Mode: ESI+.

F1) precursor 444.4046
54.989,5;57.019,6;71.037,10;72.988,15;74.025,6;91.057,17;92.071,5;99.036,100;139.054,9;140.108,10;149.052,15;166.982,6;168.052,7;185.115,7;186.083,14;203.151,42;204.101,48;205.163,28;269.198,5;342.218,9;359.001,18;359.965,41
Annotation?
Tentative composition C26H54NO4+. Some main peaks are unassigned, so the spectrum may be mixed. RT = 2418 s

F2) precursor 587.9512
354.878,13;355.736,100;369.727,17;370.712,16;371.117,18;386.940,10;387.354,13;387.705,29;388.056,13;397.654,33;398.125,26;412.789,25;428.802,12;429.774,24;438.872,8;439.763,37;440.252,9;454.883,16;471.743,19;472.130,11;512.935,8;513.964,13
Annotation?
Reads as inorganic or metal-containing ion. RT = 2418 s

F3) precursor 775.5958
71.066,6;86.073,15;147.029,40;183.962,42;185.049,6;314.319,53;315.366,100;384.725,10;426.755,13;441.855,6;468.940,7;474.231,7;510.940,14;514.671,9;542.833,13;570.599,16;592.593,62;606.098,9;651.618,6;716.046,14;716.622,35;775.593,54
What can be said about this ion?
Tentative composition C42H84N2O8P+. RT = 2417 s

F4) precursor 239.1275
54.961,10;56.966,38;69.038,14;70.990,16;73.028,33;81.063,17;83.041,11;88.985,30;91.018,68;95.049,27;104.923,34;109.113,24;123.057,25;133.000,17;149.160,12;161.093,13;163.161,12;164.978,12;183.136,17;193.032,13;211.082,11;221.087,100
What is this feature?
No confident formula. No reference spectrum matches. RT = 2418 s

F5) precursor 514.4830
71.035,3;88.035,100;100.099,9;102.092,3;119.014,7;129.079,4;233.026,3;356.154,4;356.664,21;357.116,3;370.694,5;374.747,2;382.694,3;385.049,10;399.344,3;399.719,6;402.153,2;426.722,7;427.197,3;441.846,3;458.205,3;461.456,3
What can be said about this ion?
Tentative composition C31H64NO4+. Some main peaks are unassigned, so the spectrum may be mixed. RT = 2418 s

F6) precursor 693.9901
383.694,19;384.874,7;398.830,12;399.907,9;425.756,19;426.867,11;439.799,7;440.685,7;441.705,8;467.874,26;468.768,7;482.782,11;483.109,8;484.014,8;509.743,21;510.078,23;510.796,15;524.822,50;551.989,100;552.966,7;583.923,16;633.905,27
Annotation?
Reads as inorganic or metal-containing ion. RT = 2417 s

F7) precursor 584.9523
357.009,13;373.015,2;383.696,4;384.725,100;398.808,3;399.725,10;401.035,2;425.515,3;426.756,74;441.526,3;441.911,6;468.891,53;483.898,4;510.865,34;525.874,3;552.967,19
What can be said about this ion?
Reads as inorganic or metal-containing ion. RT = 2417 s

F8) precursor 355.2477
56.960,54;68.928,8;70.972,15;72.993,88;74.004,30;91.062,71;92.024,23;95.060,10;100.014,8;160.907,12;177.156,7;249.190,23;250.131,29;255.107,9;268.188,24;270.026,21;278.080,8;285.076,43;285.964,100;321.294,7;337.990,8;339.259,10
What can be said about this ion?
No confident formula. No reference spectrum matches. RT = 2418 s

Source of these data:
Organism or sample type: Homo sapiens
Instrument: Orbitrap Eclipse
Material: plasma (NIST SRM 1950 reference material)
Method: MS/MS in quadrupole linear ion trap
Dataset: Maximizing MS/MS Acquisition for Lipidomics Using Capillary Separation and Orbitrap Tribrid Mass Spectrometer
Tags: lipidomics, nanoLC, tribrid instrument
